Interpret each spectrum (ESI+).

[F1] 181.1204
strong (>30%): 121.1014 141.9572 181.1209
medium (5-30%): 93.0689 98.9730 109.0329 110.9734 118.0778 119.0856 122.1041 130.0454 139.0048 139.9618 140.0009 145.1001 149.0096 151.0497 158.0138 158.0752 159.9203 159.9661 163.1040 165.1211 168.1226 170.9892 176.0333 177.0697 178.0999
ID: Composition C11H17O2+; not identified further. A better scan would help confirm this. Retention 159 s.

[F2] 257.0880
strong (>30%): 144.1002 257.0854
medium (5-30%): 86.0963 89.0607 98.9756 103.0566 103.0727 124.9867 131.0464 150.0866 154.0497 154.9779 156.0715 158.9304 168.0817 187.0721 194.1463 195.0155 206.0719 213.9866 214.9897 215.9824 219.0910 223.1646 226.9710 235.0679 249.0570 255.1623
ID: Composition C12H14N2NaO3+; not identified further. This ion alone may not settle the call. Retention 172 s.

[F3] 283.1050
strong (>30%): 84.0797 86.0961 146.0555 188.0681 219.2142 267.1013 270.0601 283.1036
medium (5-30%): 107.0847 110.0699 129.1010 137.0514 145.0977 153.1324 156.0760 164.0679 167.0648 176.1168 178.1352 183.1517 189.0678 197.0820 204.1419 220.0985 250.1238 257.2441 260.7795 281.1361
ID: Composition C16H15N2O3+; not identified further. A better scan would help confirm this. Retention 144 s.

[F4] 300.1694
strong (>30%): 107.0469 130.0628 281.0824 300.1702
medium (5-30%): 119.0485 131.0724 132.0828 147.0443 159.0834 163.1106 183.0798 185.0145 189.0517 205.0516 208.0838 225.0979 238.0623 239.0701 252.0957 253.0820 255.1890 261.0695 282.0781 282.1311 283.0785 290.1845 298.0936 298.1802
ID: C17H22N3O2+; most likely C17H21N3O2 as [M+H]+. No structure assigned. Confidence 0.78. Retention 212 s.
Annotated peaks: 119.0485: C8H7O+; 130.0628: C9H8N+; 147.0443: C9H7O2+; 163.1106: C11H15O+; 183.0798: C13H11O+; 300.1702: C17H22N3O2+ precursor

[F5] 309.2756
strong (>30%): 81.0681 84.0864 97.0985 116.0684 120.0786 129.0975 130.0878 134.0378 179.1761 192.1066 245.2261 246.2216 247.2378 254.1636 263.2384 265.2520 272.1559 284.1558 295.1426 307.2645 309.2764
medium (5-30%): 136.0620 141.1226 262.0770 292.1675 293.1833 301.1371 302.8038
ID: Best ion formula, uncertain: C20H37O2+. A better scan would help confirm this. Some main peaks are unassigned, so the spectrum may be mixed. Retention 156 s.

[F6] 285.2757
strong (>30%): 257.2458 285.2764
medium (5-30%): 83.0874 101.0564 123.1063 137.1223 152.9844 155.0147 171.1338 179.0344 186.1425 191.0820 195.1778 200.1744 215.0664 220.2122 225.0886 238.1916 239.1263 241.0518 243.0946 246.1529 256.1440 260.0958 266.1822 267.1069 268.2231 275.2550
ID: Best ion formula, uncertain: C18H37O2+. A better scan would help confirm this. Some main peaks are unassigned, so the spectrum may be mixed. Retention 207 s.

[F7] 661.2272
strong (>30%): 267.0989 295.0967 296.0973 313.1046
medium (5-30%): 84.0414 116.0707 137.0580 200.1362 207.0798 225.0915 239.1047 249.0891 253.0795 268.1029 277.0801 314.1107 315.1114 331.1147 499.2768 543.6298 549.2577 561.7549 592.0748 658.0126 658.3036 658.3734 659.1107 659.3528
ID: Best ion formula, uncertain: C36H37O12+. This ion alone may not settle the call. Confidence 0.79. Retention 206 s.
Annotated peaks: 137.0580: C8H9O2+; 207.0798: C15H11O+; 239.1047: C16H15O2+; 249.0891: C17H13O2+; 267.0989: C17H15O3+; 295.0967: C18H15O4+; 313.1046: C18H17O5+; 331.1147: C18H19O6+

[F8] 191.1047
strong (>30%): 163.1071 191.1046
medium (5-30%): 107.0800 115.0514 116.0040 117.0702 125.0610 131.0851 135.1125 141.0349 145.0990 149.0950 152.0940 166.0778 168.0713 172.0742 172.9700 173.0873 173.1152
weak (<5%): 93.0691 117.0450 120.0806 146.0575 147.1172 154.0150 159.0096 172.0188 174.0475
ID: Precursor loses C2H2O to 149.0950, CH2O2 to 145.0990. By mass alone: 131.0851 C10H11+. No formula scored well. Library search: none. Retention 159 s.

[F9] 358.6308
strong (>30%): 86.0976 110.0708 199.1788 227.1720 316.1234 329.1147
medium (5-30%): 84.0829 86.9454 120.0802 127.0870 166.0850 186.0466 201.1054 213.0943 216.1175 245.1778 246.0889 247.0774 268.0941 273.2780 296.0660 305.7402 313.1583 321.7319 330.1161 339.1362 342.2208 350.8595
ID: By mass alone: 127.0870 C6H11N2O+, 120.0802 C8H10N+. No formula scored well. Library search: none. Retention 189 s.

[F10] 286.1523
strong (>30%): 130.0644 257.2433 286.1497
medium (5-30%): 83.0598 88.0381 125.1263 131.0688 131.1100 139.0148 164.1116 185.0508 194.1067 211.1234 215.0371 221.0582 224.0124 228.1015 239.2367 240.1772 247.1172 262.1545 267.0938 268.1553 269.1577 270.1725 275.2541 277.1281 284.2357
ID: By mass alone: 130.0644 C9H8N+, 88.0381 C3H6NO2+, 83.0598 C4H7N2+. No formula scored well. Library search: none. Retention 187 s.

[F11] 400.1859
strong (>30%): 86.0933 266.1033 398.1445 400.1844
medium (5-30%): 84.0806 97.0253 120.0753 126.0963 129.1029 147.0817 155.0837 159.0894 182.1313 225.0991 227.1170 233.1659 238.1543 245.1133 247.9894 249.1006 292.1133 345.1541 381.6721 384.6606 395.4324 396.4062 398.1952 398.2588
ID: By mass alone: 84.0806 C5H10N+. No formula scored well. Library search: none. Retention 194 s.

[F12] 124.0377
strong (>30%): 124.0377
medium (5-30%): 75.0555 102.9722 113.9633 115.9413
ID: Composition C6H6NO2+; not identified further. A better scan would help confirm this. Retention 211 s.

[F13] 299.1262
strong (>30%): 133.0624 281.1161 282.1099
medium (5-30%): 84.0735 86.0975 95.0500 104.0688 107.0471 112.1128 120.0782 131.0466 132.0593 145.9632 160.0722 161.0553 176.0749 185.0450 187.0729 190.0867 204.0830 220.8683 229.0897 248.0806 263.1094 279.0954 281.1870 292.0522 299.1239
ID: Precursor loses H2O to 281.1161. By mass alone: 104.0688 C4H10NO2+, 95.0500 C6H7O+. No formula scored well. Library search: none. Retention 196 s.

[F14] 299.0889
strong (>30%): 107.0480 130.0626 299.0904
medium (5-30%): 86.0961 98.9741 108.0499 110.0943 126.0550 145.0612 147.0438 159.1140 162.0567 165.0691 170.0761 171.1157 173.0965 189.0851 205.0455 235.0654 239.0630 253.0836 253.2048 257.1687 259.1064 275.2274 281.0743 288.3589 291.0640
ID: Precursor loses CH2O2 to 253.0836. By mass alone: 171.1157 C13H15+, 86.0961 C5H12N+. No formula scored well. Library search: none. Retention 212 s.

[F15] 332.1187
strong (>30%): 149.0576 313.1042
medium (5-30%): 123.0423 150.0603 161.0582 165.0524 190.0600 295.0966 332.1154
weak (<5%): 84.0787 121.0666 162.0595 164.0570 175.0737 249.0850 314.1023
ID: Best ion formula, uncertain: C18H19O6+. What was isolated is the M+1 isotope of that ion. Confidence 0.75. Retention 176 s.

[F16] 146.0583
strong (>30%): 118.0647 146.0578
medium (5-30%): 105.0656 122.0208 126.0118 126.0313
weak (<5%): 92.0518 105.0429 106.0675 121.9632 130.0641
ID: Composition C9H8NO+; not identified further. A better scan would help confirm this. Confidence 0.98. Retention 181 s.
Annotated peaks: 118.0647: C8H8N+ (loss of CO); 146.0578: C9H8NO+ precursor

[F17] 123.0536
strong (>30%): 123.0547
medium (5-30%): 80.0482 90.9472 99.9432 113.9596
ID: Best ion formula, uncertain: C6H7N2O+. A better scan would help confirm this. Retention 212 s.

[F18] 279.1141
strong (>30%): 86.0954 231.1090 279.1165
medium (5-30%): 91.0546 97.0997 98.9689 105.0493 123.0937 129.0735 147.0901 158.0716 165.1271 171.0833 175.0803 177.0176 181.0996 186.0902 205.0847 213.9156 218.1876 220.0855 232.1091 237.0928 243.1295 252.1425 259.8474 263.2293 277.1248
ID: Precursor loses CH4S to 231.1090. By mass alone: 97.0997 C7H13+, 86.0954 C5H12N+. Candidate ion formulas, none certain: C14H19N2O2S+ 0.16. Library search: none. Retention 194 s.

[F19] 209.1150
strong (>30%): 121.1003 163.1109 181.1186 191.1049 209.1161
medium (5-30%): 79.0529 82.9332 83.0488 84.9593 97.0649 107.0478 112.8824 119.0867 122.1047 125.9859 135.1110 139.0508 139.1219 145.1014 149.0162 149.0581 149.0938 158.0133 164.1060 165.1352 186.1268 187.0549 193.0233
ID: Tentatively 2-Methyl-3-methoxy-4-phenylbutyric acid, COC(Cc1ccccc1)C(C)C(=O)O (C12H16O3, [M+H]+). Confidence 0.52. Retention 159 s.
Possible structures for C12H16O3 [M+H]+ (probability): 2-Methyl-3-methoxy-4-phenylbutyric acid, COC(Cc1ccccc1)C(C)C(=O)O: 52%; something else: 48%
Annotated peaks: 79.0529: C6H7+; 83.0488: C5H7O+; 97.0649: C6H9O+; 107.0478: C7H7O+; 121.1003: C9H13+ (loss of C3H4O3); 145.1014: C11H13+ (loss of CH2O2 + H2O); 149.0581: C9H9O2+ (loss of C3H8O); 149.0938: C10H13O+ (loss of C2H4O2); 163.1109: C11H15O+ (loss of CH2O2); 191.1049: C12H15O2+ (loss of H2O); 209.1161: C12H17O3+ precursor

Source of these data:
Species: Mus musculus
Acquired on: maXis
Preparation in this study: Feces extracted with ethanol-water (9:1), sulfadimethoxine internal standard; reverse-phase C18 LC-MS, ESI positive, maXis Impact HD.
Time: 11 months
Method: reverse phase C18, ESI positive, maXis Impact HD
Material: feces
Extract: ethanol-water (9:1)
Strain: C57Bl/6
Genotype: wild type
Health: NASH,lean, adenomas
Antibiotics: none
Treatment: normal chow diet
Project: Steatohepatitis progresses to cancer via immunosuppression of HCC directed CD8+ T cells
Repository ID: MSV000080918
